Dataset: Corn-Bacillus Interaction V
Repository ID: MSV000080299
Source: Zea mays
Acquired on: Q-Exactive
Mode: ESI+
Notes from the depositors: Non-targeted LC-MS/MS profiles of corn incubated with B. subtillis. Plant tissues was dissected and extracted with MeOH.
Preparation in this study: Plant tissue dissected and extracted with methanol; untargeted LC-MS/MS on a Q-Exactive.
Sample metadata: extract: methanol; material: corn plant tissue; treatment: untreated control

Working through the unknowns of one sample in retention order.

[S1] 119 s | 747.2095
(110.0600,5) [C6H8NO+]
(138.0549,4) [C7H8NO2+]
(166.0499,91) [C8H8NO3+]
(167.0534,8)
(194.0448,100) [C9H8NO4+]
(195.0482,11)
(212.0554,35) [C9H10NO5+]
What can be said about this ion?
Best ion formula, uncertain: C30H39N2O20+. Likely class: Organooxygen compounds. (p = 0.88).
Possible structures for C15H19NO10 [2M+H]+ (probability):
  DIMBOA + O-Hex, COc1ccc2c(c1)OC(OC1OC(CO)C(O)C(O)C1O)C(=O)N2O: 0.30
  not listed: 0.70

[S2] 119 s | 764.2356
(85.0285,5) [C4H5O2+]
(138.0550,5) [C7H8NO2+]
(166.0500,94) [C8H8NO3+]
(167.0534,8)
(194.0449,100) [C9H8NO4+]
(195.0484,11)
(212.0555,64) [C9H10NO5+]
(213.0588,7)
Best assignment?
Best ion formula, uncertain: C30H42N3O20+. Another ion of the same compound would help confirm this. (p = 0.65)

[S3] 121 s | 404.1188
(137.0472,13) [C7H7NO2+•]
(153.0547,9) [C8H9O3+]
(179.0577,5)
(181.0369,20) [C8H7NO4+•]
(196.0604,75) [C9H10NO4+]
(197.0638,9)
(224.0555,100) [C10H10NO5+]
(225.0592,15)
(242.0657,4) [C10H12NO6+]
Which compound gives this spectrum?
[M+H]+ of C16H21NO11; a weak lead is COc1ccc2c(c1OC)OC(OC1OC(CO)C(O)C(O)C1O)C(=O)N2O or something close to it. Likely class: Organooxygen compounds. (p = 0.58).
Possible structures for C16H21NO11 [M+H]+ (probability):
  COc1ccc2c(c1OC)OC(OC1OC(CO)C(O)C(O)C1O)C(=O)N2O: 0.58
  COc1cc2c(cc1OC)N(O)C(=O)C(OC1OC(CO)C(O)C(O)C1O)O2 (in silico): 0.03
  not listed: 0.39

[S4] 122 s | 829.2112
(185.0421,57) [C6H10NaO5+]
(186.0455,4)
(191.0554,12) [C7H11O6+]
(203.0526,13) [C6H12NaO6+]
(231.0477,36) [C7H12NaO7+]
(426.1009,100) [C16H21NNaO11+]
(427.1041,21)
Best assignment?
Best ion formula, uncertain: C32H42N2NaO22+. (p = 0.54)

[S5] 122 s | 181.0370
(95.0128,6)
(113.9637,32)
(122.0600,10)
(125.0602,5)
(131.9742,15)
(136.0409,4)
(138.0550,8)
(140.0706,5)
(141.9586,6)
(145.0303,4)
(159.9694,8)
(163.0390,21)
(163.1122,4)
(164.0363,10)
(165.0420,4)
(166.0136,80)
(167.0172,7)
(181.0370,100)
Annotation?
Not annotated.

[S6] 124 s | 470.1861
(83.0493,6) [C5H7O+]
(111.0441,14) [C6H7O2+]
(153.0547,12) [C8H9O3+]
(157.0496,27) [C7H9O4+]
(171.0652,100) [C8H11O4+]
(172.0685,10)
(220.0581,4)
(234.9899,5)
(251.9844,5) [C2H6NO13+]
(294.0331,4)
Best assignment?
C18H32NO13+; most likely C18H28O13 as [M+NH4]+. No structure assigned. (p = 0.88)

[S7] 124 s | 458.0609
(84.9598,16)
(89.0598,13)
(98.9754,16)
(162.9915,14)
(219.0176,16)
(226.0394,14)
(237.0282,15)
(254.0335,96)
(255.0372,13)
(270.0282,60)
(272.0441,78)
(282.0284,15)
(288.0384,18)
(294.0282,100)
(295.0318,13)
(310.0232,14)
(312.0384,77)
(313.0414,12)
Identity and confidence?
Mass differences fit C6H8O6 to 282.0284. Low-mass fragments fit 89.0598 C4H9O2+.

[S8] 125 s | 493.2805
(84.0816,5) [C5H10N+]
(98.0964,15) [C6H12N+]
(100.0757,7) [C5H10NO+]
(112.1122,6) [C7H14N+]
(119.0490,10) [C8H7O+]
(120.0581,5)
(155.1179,23) [C8H15N2O+]
(214.1914,7) [C11H24N3O+]
(229.2022,11) [C11H25N4O+]
(251.0701,18) [C16H11O3+]
(252.0775,5) [C14H10N3O2+]
(265.0856,32) [C17H13O3+]
(266.0900,6)
(312.0430,5)
(322.1449,7) [C20H20NO3+]
(464.2538,8) [C27H34N3O4+]
(476.2629,5)
(493.2813,100) [C28H37N4O4+ precursor]
Annotation?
[M+H]+ of C28H36N4O4; a weak lead is O=C1C2c3cc(ccc3OC2c2ccc(O)cc2)C2CC(O)=NCCCN1CCCCNCCCN2 or something close to it. (p = 0.51).
Possible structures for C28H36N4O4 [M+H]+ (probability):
  O=C1C2c3cc(ccc3OC2c2ccc(O)cc2)C2CC(O)=NCCCN1CCCCNCCCN2: 0.35
  O=C1CC2NCCCNCCCCN(CCCN1)C(=O)C=Cc1ccc(O)c(c1)Oc1ccc2cc1: 0.12
  O=C1CC2NCCCNCCCCN(CCCN1)C(=O)C1c3c(cccc32)OC1c1ccc(O)cc1: 0.11
  O=C1CC2NCCCCNCCCN(CCCN1)C(=O)C1c3cc2ccc3OC1c1ccc(O)cc1: 0.06
  not listed: 0.36

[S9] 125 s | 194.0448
(95.0366,6)
(95.0491,25) [C6H7O+]
(110.0600,64) [C6H8NO+]
(111.0634,5)
(122.0600,10) [C7H8NO+]
(123.0439,7) [C7H7O2+]
(135.0440,7) [C8H7O2+]
(138.0549,10) [C7H8NO2+]
(145.0284,12)
(149.0472,18) [C8H7NO2+•]
(150.0550,23) [C8H8NO2+]
(151.0264,9)
(166.0498,94) [C8H8NO3+]
(167.0534,10)
(177.0546,18)
(178.0497,31)
(194.0447,100) [C9H8NO4+ precursor]
Best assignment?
The ion is C9H8NO4+. (p = 1.00).
Possible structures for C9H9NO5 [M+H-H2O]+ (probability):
  DIMBOA, COc1ccc2c(c1)OC(O)C(=O)N2O: 0.30
  not listed: 0.70

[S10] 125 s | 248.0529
(81.0337,26) [C5H5O+]
(84.9598,83)
(85.0285,57) [C4H5O2+]
(87.0078,16) [C3H3O3+]
(97.0285,51) [C5H5O2+]
(98.9753,20)
(99.0442,22) [C5H7O2+]
(102.9702,20)
(109.0283,28) [C6H5O2+]
(124.0871,40)
(127.0389,51) [C6H7O3+]
(136.1120,30)
(160.0370,27) [C7H7NNaO2+]
(178.0502,16) [C9H8NO3+]
(186.1487,15)
(194.0475,22)
(240.0181,18)
(248.0527,100) [C10H11NNaO5+ precursor]
Which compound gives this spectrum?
C10H11NNaO5+; most likely C10H11NO5 as [M+Na]+. No structure assigned. A better scan would help confirm this. (p = 0.77)

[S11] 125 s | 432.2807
(87.0441,6) [C4H7O2+]
(89.0597,100) [C4H9O2+ (*CCOCCO)]
(90.0631,5)
(133.0859,69) [C6H13O3+ (*CCOCCOCCO)]
(134.0895,4)
(177.1121,20) [C8H17O4+ (*CCOCCOCCOCCO)]
(415.2536,17) [C18H39O10+]
(416.2572,5)
What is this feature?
[M+NH4]+ of C18H38O10, probably Nonaethylene glycol, OCCOCCOCCOCCOCCOCCOCCOCCOCCO. Likely class: Organooxygen compounds. (p = 0.87).
Possible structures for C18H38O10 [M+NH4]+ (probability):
  Nonaethylene glycol, OCCOCCOCCOCCOCCOCCOCCOCCOCCO: 0.87
  not listed: 0.13

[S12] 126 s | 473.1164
(160.0387,5) [C9H6NO2+]
(193.0470,11) [C8H10NaO4+]
(225.0734,12) [C9H14NaO5+]
(248.0291,5)
(248.0528,100) [C10H11NNaO5+]
(249.0566,11)
(311.1513,4)
(387.1262,9)
What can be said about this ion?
Best ion formula, uncertain: C20H22N2NaO10+. (p = 0.57)

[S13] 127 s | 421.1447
(137.0471,5)
(153.0546,6) [C8H9O3+]
(181.0396,13)
(196.0604,68) [C9H10NO4+]
(197.0636,8)
(224.0554,100) [C10H10NO5+]
(225.0593,15)
(231.1493,6) [C14H19N2O+]
(242.0658,15) [C10H12NO6+]
(380.0945,6)
(388.2228,4)
What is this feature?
[M+NH4]+ of C16H21NO11; probably COc1ccc2c(c1OC)OC(OC1OC(CO)C(O)C(O)C1O)C(=O)N2O or a near isomer. Likely class: Organooxygen compounds. (p = 0.71).
Possible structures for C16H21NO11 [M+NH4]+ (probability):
  COc1ccc2c(c1OC)OC(OC1OC(CO)C(O)C(O)C1O)C(=O)N2O: 0.71
  not listed: 0.29

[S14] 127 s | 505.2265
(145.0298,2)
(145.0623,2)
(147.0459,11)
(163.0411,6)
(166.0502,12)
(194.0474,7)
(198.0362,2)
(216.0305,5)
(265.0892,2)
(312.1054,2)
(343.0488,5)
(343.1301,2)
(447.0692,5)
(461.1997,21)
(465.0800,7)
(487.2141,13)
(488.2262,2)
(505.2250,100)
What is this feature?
Tentative formulas, best first: C28H33N4O3S+ (score 0.13, explains 80%).

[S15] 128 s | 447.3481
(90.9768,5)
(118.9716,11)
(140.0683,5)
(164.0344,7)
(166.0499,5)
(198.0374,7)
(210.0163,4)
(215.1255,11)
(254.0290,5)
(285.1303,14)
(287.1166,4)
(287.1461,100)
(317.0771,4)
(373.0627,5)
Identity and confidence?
Best ion formula, uncertain: C28H47O4+. A better scan would help confirm this. Some main peaks are unassigned, so the spectrum may be mixed.

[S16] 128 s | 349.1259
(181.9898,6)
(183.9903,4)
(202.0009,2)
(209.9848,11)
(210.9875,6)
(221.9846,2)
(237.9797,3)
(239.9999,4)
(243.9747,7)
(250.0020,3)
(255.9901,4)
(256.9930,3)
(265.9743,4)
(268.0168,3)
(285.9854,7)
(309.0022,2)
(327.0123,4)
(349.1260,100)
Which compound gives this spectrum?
Best ion formula, uncertain: C16H22NaO7+. Another ion of the same compound would help confirm this.

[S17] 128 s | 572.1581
(113.0209,29) [C3H6NaO3+]
(141.0522,31) [C5H10NaO3+]
(157.0494,22) [C7H9O4+]
(166.0499,24) [C8H8NO3+]
(169.0471,38) [C6H10NaO4+]
(185.0419,38) [C6H10NaO5+]
(201.0369,77) [C6H10NaO6+]
(203.0524,26) [C6H12NaO6+]
(259.0832,33) [C14H13NO4+•]
(287.0735,23) [C10H16NaO8+]
(331.0993,36) [C12H20NaO9+]
(347.0949,100) [C12H20NaO10+]
(348.0997,24)
(361.1045,20)
(365.1045,22) [C12H22NaO11+]
(393.0997,29) [C13H22NaO12+]
(541.1397,97) [C21H28NNaO14+•]
(542.1439,29)
Annotation?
Best ion formula, uncertain: C22H31NNaO15+. (p = 0.64)

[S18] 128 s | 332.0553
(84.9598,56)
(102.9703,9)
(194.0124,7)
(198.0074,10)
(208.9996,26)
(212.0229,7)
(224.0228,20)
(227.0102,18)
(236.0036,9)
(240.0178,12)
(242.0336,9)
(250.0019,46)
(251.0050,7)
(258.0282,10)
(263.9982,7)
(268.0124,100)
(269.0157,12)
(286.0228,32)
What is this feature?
Reads as metal adduct ion. (p = 0.58)

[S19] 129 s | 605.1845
(84.9598,9)
(226.0419,7)
(240.0179,8)
(252.0222,7)
(254.0374,49)
(262.0074,6)
(270.0278,27)
(272.0432,42)
(276.0396,7)
(280.0121,8)
(288.0432,8)
(294.0277,28)
(296.0609,16)
(312.0378,26)
(380.1024,9)
(443.1309,100) [C21H24NaO9+]
(444.1346,28)
(605.1827,22) [C27H34NaO14+ precursor]
What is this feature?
C27H34NaO14+; most likely C27H34O14 as [M+Na]+. No structure assigned. (p = 0.81)

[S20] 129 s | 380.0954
(95.0103,38) [C3H4NaO2+]
(96.0182,45)
(97.0261,46) [C3H6NaO2+]
(113.0209,48) [C3H6NaO3+]
(114.0289,23)
(125.0209,35) [C4H6NaO3+]
(127.0366,32) [C4H8NaO3+]
(128.0446,37)
(141.0522,44) [C5H10NaO3+]
(157.0472,56) [C5H10NaO4+]
(158.0552,29)
(169.0471,67) [C6H10NaO4+]
(170.0213,29) [C8H5NNaO2+]
(185.0420,27) [C6H10NaO5+]
(186.0498,47)
(349.0770,100) [C14H16NNaO8+•]
(350.0811,19)
(380.0954,83) [C15H19NNaO9+ precursor]
Identity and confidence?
C15H19NNaO9+; most likely C15H19NO9 as [M+Na]+. No structure assigned. (p = 0.81).
Possible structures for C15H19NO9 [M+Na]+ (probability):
  CON1C(=O)C(OC2OC(CO)C(O)C(O)C2O)Oc2ccccc21: 0.45
  not listed: 0.55

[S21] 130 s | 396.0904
(185.0421,100) [C6H10NaO5+]
(186.0489,6)
(203.0525,14) [C6H12NaO6+]
(231.0476,34) [C7H12NaO7+]
(235.0575,8) [C10H12NaO5+]
(379.0947,5)
(396.0895,11) [C15H19NNaO10+ precursor]
Best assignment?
[M+Na]+ of C15H19NO10; probably DIMBOA + O-Hex, COc1ccc2c(c1)OC(OC1OC(CO)C(O)C(O)C1O)C(=O)N2O or a near isomer. (p = 0.84).
Possible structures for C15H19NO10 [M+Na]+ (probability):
  DIMBOA + O-Hex, COc1ccc2c(c1)OC(OC1OC(CO)C(O)C(O)C1O)C(=O)N2O: 0.84
  not listed: 0.16

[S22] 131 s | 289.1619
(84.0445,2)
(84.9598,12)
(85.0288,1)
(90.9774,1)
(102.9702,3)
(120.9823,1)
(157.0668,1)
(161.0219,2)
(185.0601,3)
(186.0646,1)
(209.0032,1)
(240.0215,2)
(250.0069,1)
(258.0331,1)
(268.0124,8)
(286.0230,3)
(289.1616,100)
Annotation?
The ion is C12H26NaO6+. Another ion of the same compound would help confirm this.

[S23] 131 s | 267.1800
(84.9598,32)
(103.0754,100) [C5H11O2+]
(104.0795,7)
(136.0635,9)
(147.1037,11)
(164.0719,6)
(208.0622,6)
(222.0799,7)
(237.1119,7)
Annotation?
Tentatively 2,5,8,11,14,17-Hexaoxaoctadecane, COCCOCCOCCOCCOCCOC (C12H26O6, [M+H]+). Likely class: Organooxygen compounds. (p = 0.59).
Possible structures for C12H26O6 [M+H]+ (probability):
  2,5,8,11,14,17-Hexaoxaoctadecane, COCCOCCOCCOCCOCCOC: 0.59
  not listed: 0.41

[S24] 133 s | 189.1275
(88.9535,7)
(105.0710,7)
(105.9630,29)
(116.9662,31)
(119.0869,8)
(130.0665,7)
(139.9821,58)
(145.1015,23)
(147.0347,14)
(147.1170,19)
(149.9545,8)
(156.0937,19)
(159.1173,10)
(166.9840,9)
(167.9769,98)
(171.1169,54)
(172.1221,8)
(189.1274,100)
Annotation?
Best ion formula, uncertain: C13H17O+. Some main peaks are unassigned, so the spectrum may be mixed.

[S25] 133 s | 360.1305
(81.0338,5) [C5H5O+]
(85.0285,23) [C4H5O2+]
(97.0284,16) [C5H5O2+]
(99.0451,5) [C5H7O2+]
(105.0182,10) [C3H5O4+]
(107.0491,5) [C7H7O+]
(109.0283,8) [C6H5O2+]
(127.0389,26) [C6H7O3+]
(135.0440,5) [C8H7O2+]
(145.0285,8) [C9H5O2+]
(145.0495,15) [C6H9O4+]
(145.1011,31) [C11H13+]
(146.1045,5)
(159.0288,9) [C6H7O5+]
(163.0390,100) [C9H7O3+]
(164.0448,10)
(197.1172,6) [C11H17O3+]
(231.0495,5) [C9H11O7+]
Best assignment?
C15H22NO9+; most likely C15H18O9 as [M+NH4]+. No structure assigned. (p = 0.91).
Possible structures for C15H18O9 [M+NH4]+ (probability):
  Glucocaffeic acid, O=C(O)C=Cc1ccc(OC2OC(CO)C(O)C(O)C2O)c(O)c1: 0.09
  Caffeic acid hexoside, O=C(C=Cc1ccc(O)c(O)c1)OC1OC(CO)C(O)C(O)C1O: 0.08
  not listed: 0.83
